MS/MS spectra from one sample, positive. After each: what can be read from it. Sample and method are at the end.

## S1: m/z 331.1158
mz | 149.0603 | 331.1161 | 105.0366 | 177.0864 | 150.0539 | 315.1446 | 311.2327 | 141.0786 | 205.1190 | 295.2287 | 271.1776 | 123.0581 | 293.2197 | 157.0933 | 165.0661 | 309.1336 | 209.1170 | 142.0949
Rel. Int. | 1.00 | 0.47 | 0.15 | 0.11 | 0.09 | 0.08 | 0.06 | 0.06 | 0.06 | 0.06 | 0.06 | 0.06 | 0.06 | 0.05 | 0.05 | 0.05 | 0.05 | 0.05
ann | C9H9O2+ | C18H19O6+ precursor | - | - | - | - | - | - | - | - | - | - | - | - | - | - | - | -
Result: Tentative composition C18H19O6+. The call may need more than this one scan. Retention time: 256 s.

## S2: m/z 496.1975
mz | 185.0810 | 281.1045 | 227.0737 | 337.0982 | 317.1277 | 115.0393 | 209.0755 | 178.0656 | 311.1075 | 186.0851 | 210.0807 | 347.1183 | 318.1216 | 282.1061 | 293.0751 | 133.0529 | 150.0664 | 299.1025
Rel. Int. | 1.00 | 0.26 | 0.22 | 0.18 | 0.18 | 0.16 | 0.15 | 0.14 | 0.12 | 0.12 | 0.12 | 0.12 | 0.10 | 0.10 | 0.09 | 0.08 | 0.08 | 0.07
ann | C9H13O4+ | - | - | C9H21O13+ | - | C5H7O3+ | - | C13H8N+ | - | - | - | C11H23O12+ | C13H20NO8+ | - | - | - | - | -
Result: Tentative composition C20H34NO13+. Retention time: 135 s.

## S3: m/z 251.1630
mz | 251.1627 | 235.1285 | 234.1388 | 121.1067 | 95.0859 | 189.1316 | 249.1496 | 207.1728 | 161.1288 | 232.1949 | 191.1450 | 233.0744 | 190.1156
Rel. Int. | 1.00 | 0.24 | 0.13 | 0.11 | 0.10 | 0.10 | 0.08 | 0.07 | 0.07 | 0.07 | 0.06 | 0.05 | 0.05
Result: Tentative composition C15H23O3+. Another ion of the same compound would help confirm this. Retention time: 232 s.

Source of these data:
Source given for the study: environmental samples
MS platform: maXis
Sample: material: soil swab near human cadaver; treatment: cadaver decomposition; setting: temperate forest facility; method: reverse phase C18, positive ESI, maXis II
Data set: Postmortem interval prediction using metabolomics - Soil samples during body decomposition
